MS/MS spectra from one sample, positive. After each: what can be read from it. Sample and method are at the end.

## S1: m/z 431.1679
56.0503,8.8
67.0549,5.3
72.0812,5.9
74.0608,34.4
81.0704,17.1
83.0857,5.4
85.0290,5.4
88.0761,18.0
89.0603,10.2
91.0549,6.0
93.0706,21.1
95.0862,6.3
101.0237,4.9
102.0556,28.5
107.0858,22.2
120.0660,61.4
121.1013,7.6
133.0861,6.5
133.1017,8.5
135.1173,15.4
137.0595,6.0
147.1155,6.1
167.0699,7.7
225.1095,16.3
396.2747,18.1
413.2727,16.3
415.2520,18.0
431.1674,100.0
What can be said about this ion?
Low-mass fragments fit 135.1173 C10H15+, 133.1017 C10H13+, 133.0861 C6H13O3+, 121.1013 C9H13+, 120.0660 C4H10NO3+, 107.0858 C8H11+, 102.0556 C4H8NO2+, 101.0237 C4H5O3+, 95.0862 C7H11+, 93.0706 C7H9+, 91.0549 C7H7+, 89.0603 C4H9O2+, 88.0761 C4H10NO+, 85.0290 C4H5O2+, 83.0857 C6H11+, 81.0704 C6H9+, 72.0812 C4H10N+, 67.0549 C5H7+. No formula scored well. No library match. Retention time: 897 s.

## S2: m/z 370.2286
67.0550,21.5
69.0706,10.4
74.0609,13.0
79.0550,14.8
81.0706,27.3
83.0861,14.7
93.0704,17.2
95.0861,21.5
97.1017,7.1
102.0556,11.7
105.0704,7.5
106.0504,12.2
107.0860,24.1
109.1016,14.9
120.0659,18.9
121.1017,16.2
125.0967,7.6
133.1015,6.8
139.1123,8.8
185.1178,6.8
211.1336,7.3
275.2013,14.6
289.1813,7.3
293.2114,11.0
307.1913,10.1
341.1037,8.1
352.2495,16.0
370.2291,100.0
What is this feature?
Low-mass fragments fit 139.1123 C9H15O+, 133.1015 C10H13+, 125.0967 C8H13O+, 121.1017 C9H13+, 120.0659 C4H10NO3+, 109.1016 C8H13+, 107.0860 C8H11+, 106.0504 C3H8NO3+, 105.0704 C8H9+, 102.0556 C4H8NO2+, 97.1017 C7H13+, 95.0861 C7H11+, 93.0704 C7H9+, 83.0861 C6H11+, 81.0706 C6H9+, 79.0550 C6H7+, 69.0706 C5H9+, 67.0550 C5H7+. No formula scored well. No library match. Retention time: 901 s.

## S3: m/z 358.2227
67.0549,5.0 (C5H7+)
81.0704,11.7 (C6H9+)
91.0548,50.2 (C7H7+)
93.0707,5.1 (C7H9+)
95.0860,11.0 (C7H11+)
102.0556,6.2
105.0339,17.1 (C7H5O+)
105.0704,10.9 (C8H9+)
107.0861,5.3 (C8H11+)
109.0652,11.5 (C7H9O+)
119.0496,85.3 (C8H7O+)
120.0660,6.8
123.0806,10.9 (C8H11O+)
124.0522,16.0 (C7H8O2+•)
137.0600,57.7 (C8H9O2+)
147.0445,36.2 (C9H7O2+)
149.0598,18.2 (C9H9O2+)
151.0393,30.6 (C8H7O3+)
151.0756,100.0 (C9H11O2+)
165.0545,4.8 (C9H9O3+)
179.0707,78.6 (C10H11O3+)
180.0785,41.6 (C10H12O3+•)
207.1016,28.7
256.2280,11.3 (C15H30NO2+)
305.1743,15.1
323.1858,15.3 (C18H27O5+ (H2O + NH3 lost))
340.2491,5.2
341.1388,13.6
Identity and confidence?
Likely formula C18H28O6 ([M+NH4]+, ion C18H32NO6+). Estimated probability 0.80. Retention time: 901 s.

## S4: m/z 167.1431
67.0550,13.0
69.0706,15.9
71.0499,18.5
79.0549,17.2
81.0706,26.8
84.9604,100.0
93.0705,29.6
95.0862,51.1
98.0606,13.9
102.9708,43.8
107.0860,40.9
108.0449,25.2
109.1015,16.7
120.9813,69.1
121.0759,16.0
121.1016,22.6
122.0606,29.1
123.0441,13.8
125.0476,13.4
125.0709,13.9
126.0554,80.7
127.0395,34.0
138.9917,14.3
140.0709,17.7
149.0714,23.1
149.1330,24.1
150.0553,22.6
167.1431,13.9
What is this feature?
Likely formula C11H18O ([M+H]+, ion C11H19O+). Some main peaks are unassigned, so the spectrum may be mixed. Retention time: 903 s.

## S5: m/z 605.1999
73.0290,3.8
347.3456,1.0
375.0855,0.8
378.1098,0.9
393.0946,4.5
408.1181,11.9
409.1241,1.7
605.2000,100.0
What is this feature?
Likely formula C31H34O11 ([M+Na]+, ion C31H34NaO11+). Retention time: 904 s.

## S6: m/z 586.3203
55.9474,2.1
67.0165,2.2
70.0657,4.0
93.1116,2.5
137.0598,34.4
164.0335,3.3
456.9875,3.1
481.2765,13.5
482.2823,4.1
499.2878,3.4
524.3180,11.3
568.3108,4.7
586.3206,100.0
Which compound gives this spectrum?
Losses from the precursor: H2O to 568.3108. Low-mass fragments fit 70.0657 C4H8N+. No formula scored well. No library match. Retention time: 904 s.

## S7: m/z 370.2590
56.0502,14.4 (C3H6N+)
60.0451,47.6 (C2H6NO+)
67.0548,35.7 (C5H7+)
74.0608,96.0 (C3H8NO+)
79.0548,17.6 (C6H7+)
81.0706,73.5 (C6H9+)
83.0863,32.3 (C6H11+)
91.0548,16.2 (C7H7+)
93.0703,50.1 (C7H9+)
95.0861,77.2 (C7H11+)
102.0555,61.7 (C4H8NO2+)
105.0701,14.8 (C8H9+)
106.0503,91.1 (C3H8NO3+)
107.0858,16.3 (C8H11+)
109.1019,53.2 (C8H13+)
119.0855,26.6 (C9H11+)
120.0658,100.0 (C4H10NO3+)
121.1013,17.4 (C9H13+)
131.0859,35.3 (C10H11+)
145.1017,17.2 (C11H13+)
167.0707,43.8 (C9H11O3+)
217.0850,12.9
323.0932,31.9
341.1028,47.7
352.2497,83.7 (C20H34NO4+ (H2O lost))
353.1009,28.6
353.2513,15.7
370.2593,36.6 (C20H36NO5+ precursor)
Annotation?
Tentatively the lipid FA 16:1 amide of aspartic acid (C20H35NO5, [M+H]+). Estimated probability 0.50. Retention time: 905 s.

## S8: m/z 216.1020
81.0340,10.3 (C5H5O+)
81.0704,8.0 (C6H9+)
83.0496,9.3 (C5H7O+)
91.0548,12.1 (C7H7+)
93.0704,12.9 (C7H9+)
95.0859,10.0 (C7H11+)
98.9846,9.4
105.0704,9.5 (C8H9+)
107.0860,9.3 (C8H11+)
109.1015,7.0
111.0445,13.0 (C6H7O2+)
119.0859,23.0 (C9H11+ (C4H3NO2 lost))
121.0652,100.0 (C8H9O+ (C5H5NO lost))
121.1014,10.6
122.0683,9.7
129.0549,8.7
133.1014,19.1 (C10H13+ (C3HNO2 lost))
147.1165,11.9
155.0705,23.1
156.0570,62.5 (C11H8O+•)
157.1010,8.2 (C12H13+ (CHNO2 lost))
161.1323,13.7
173.0817,14.8
175.0869,8.3
184.0520,11.1 (C12H8O2+•)
188.1072,15.6 (C12H14NO+ (CO lost))
198.1124,7.6
202.0625,26.1
What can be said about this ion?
Likely formula C13H13NO2 ([M+H]+, ion C13H14NO2+). Estimated probability 0.84. Retention time: 905 s.

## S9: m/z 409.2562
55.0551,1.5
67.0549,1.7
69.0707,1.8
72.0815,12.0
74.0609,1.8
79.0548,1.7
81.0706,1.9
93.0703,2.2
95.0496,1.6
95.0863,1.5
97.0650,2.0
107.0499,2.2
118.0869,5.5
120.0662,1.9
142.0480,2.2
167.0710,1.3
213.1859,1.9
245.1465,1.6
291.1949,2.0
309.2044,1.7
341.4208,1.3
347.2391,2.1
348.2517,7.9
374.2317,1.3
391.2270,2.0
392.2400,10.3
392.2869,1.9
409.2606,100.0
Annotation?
Low-mass fragments fit 167.0710 C9H11O3+, 120.0662 C4H10NO3+, 118.0869 C5H12NO2+, 107.0499 C7H7O+, 97.0650 C6H9O+, 95.0863 C7H11+, 95.0496 C6H7O+, 93.0703 C7H9+, 81.0706 C6H9+, 79.0548 C6H7+, 72.0815 C4H10N+, 67.0549 C5H7+. No formula scored well. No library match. Retention time: 908 s.

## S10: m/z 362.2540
69.0341,12.1 (C4H5O+)
69.0706,10.8 (C5H9+)
71.0499,15.6 (C4H7O+)
79.0549,29.0 (C6H7+)
81.0704,46.6 (C6H9+)
91.0549,12.2 (C7H7+)
93.0705,40.6 (C7H9+)
95.0498,11.3 (C6H7O+)
95.0862,28.3 (C7H11+)
105.0710,22.9 (C8H9+)
107.0861,17.3 (C8H11+)
109.0653,34.3 (C7H9O+)
119.0862,28.5 (C9H11+)
121.0657,43.1 (C8H9O+)
123.0811,14.0 (C8H11O+)
135.0813,12.2 (C9H11O+)
137.0604,29.2 (C8H9O2+)
167.0706,25.8 (C9H11O3+)
177.0554,40.7 (C10H9O3+)
181.0498,56.0 (C9H9O4+)
181.0862,100.0 (C10H13O3+)
208.0741,25.8
225.1492,15.7
273.1865,10.4 (C18H25O2+ (H11NO4 lost))
291.1973,44.2 (C18H27O3+ (H9NO3 lost))
309.2066,87.4 (C18H29O4+ (2 H2O + NH3 lost))
310.2088,29.8
327.2134,14.4
Best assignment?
Likely formula C18H32O6 ([M+NH4]+, ion C18H36NO6+). Estimated probability 0.76. Retention time: 914 s.

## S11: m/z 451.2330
69.0342,15.9 (C4H5O+)
69.0706,15.6 (C5H9+)
79.0548,13.1 (C6H7+)
81.0343,34.5 (C5H5O+)
81.0706,54.9 (C6H9+)
85.0292,43.9 (C4H5O2+)
91.0548,13.4 (C7H7+)
93.0706,39.2 (C7H9+)
95.0865,30.8 (C7H11+)
97.0293,18.0 (C5H5O2+)
105.0705,40.9 (C8H9+)
107.0861,48.5 (C8H11+)
109.1019,38.0 (C8H13+)
119.0860,49.9 (C9H11+)
127.0396,13.8 (C6H7O3+)
133.1016,18.7 (C10H13+)
137.0606,28.1 (C8H9O2+)
145.1019,18.1 (C11H13+)
147.1171,97.6 (C11H15+)
171.1177,15.5 (C13H15+)
318.2055,45.6
333.2062,42.5
351.2158,41.8
380.2065,15.8
390.2625,89.3
433.2240,32.3 (C24H33O7+ (H2O lost))
434.2534,35.8
451.2336,100.0 (C24H35O8+ precursor)
What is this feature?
Tentative composition C24H35O8+. Another ion of the same compound would help confirm this. Estimated probability 0.59. Retention time: 916 s.

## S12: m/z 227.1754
55.0550,9.2 (C4H7+)
67.0550,3.0
69.0705,7.8 (C5H9+)
79.0549,3.2
81.0705,3.2
83.0863,10.3 (C6H11+)
93.0705,3.0
95.0866,4.9 (C7H11+)
96.0451,13.7 (C5H6NO+)
96.0815,18.0 (C6H10N+)
97.0652,2.9
98.0603,6.4 (C5H8NO+)
100.1127,100.0 (C6H14N+)
101.1160,10.3
109.1017,6.4 (C8H13+)
114.0917,8.8 (C6H12NO+)
114.9617,7.1
121.0657,2.7
122.0603,6.1 (C7H8NO+)
125.0963,3.1
126.0551,5.4 (C6H8NO2+)
157.0649,3.4
164.0707,6.7
167.0705,11.1
191.0826,5.2
209.1670,24.0
210.1131,5.7
227.1761,78.4 (C12H23N2O2+ precursor)
What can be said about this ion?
Tentative composition C12H23N2O2+. Estimated probability 0.82. Retention time: 916 s.

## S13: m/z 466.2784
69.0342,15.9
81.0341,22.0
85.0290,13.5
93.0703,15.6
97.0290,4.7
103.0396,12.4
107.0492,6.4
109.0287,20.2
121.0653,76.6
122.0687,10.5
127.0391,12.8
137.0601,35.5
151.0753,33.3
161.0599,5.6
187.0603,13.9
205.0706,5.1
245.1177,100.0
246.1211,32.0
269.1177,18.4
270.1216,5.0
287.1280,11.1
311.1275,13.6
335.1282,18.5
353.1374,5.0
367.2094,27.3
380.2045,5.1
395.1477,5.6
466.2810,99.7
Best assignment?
Low-mass fragments fit 127.0391 C6H7O3+, 121.0653 C8H9O+, 109.0287 C6H5O2+, 107.0492 C7H7O+, 103.0396 C4H7O3+, 93.0703 C7H9+, 85.0290 C4H5O2+, 81.0341 C5H5O+, 69.0342 C4H5O+. No formula scored well. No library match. Retention time: 918 s.

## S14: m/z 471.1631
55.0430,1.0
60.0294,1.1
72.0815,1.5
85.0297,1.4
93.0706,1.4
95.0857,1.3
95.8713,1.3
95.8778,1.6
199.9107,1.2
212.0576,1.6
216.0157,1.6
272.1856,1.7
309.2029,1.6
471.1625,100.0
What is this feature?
Composition C23H28NaO9+; not identified further. A better scan would help confirm this. Retention time: 920 s.

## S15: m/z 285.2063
67.0551,20.5 (C5H7+)
69.0706,9.8 (C5H9+)
71.0863,66.9 (C5H11+)
79.0550,35.1 (C6H7+)
81.0706,13.9 (C6H9+)
91.0549,22.8 (C7H7+)
93.0705,11.5 (C7H9+)
95.0863,28.6 (C7H11+)
99.0812,63.8 (C6H11O+)
105.0705,14.2 (C8H9+)
107.0861,100.0 (C8H11+)
108.0895,9.1
109.1018,9.6 (C8H13+)
119.0860,25.8 (C9H11+)
121.1017,9.4 (C9H13+)
127.1120,15.8 (C8H15O+)
133.1015,28.1 (C10H13+)
135.0807,13.9 (C9H11O+)
141.1277,32.3 (C9H17O+)
147.1172,8.7 (C11H15+)
151.1119,14.1 (C10H15O+)
169.1225,10.3 (C10H17O2+)
203.1800,73.7 (C15H23+ (CH6O4 lost))
204.1834,11.2
221.1906,26.5 (C15H25O+ (CH2O2 + H2O lost))
249.1857,35.3 (C16H25O2+ (2 H2O lost))
267.1957,23.3 (C16H27O3+ (H2O lost))
285.2055,13.1 (C16H29O4+ precursor)
Identity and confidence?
Likely formula C16H28O4 ([M+H]+, ion C16H29O4+). Estimated probability 0.81. Retention time: 923 s.

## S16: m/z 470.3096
91.0548,2.1 (C7H7+)
103.0548,0.8
105.0705,14.0 (C8H9+)
115.0545,1.9 (C9H7+)
133.0653,16.6 (C9H9O+)
140.0682,0.7
149.0596,0.7
161.0601,32.6 (C10H9O2+)
172.9444,0.5
184.0500,1.0
191.0707,4.3 (C11H11O3+)
193.0864,10.4 (C11H13O3+)
215.0684,6.3
219.0623,0.6
221.2788,0.5
281.1006,0.9
351.2132,0.5
352.2469,2.4 (C18H35NNaO4+)
353.2286,5.1
361.2176,0.5
370.2553,0.7
371.2412,25.2 (C18H36NaO6+ (C5H9NO lost))
372.2458,5.2
411.1433,6.6
436.2166,0.6
470.3100,100.0 (C23H45NNaO7+ precursor)
Best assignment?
Tentative composition C23H45NNaO7+. Estimated probability 0.75. Retention time: 925 s.

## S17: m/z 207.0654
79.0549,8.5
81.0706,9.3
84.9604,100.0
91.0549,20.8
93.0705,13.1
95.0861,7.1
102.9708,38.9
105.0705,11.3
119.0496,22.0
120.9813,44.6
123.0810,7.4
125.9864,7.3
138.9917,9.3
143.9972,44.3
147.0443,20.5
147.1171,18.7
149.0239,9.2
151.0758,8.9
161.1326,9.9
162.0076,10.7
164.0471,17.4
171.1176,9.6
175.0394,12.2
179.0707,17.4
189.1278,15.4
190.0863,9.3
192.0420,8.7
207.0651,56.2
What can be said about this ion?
Composition C11H11O4+; not identified further. Some main peaks are unassigned, so the spectrum may be mixed. Retention time: 926 s.

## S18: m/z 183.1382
55.0187,8.7 (C3H3O+)
55.0551,8.8 (C4H7+)
67.0550,21.2 (C5H7+)
69.0706,15.2 (C5H9+)
71.0499,12.3 (C4H7O+)
72.9377,7.0
79.0550,12.4 (C6H7+)
81.0706,42.2 (C6H9+)
83.0498,16.4 (C5H7O+)
83.0863,8.8 (C6H11+)
85.0655,12.5 (C5H9O+ (C6H10O lost))
95.0498,17.2 (C6H7O+ (C5H12O lost))
95.0862,41.1 (C7H11+ (C4H8O2 lost))
98.9848,100.0
105.0703,6.9 (C8H9+ (C3H10O2 lost))
107.0860,9.6 (C8H11+ (C3H8O2 lost))
109.0652,9.5 (C7H9O+ (C4H10O lost))
113.9639,7.0
121.1013,6.9 (C9H13+ (C2H6O2 lost))
123.0807,12.5 (C8H11O+ (C3H8O lost))
123.1170,7.6 (C9H15+ (C2H4O2 lost))
127.0158,27.1
131.9744,6.9
155.0468,7.4
165.1032,8.3
165.1273,9.1 (C11H17O+ (H2O lost))
166.0863,13.7
183.1381,15.8 (C11H19O2+ precursor)
What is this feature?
Composition C11H19O2+; not identified further. Estimated probability 1.00. Retention time: 926 s.

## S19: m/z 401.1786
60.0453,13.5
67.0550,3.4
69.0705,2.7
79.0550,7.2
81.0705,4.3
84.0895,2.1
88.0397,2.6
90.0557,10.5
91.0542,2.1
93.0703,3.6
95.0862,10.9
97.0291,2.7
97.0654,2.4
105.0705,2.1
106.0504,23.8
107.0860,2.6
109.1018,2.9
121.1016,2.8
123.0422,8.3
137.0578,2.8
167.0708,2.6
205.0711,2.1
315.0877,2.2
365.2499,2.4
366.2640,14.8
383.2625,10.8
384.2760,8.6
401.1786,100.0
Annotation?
Composition C17H30NaO9+; not identified further. Another ion of the same compound would help confirm this. Retention time: 926 s.

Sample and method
Organism or sample type: Cyrtopodium glutiniferum
MS platform: Q Exactive Plus
Preparation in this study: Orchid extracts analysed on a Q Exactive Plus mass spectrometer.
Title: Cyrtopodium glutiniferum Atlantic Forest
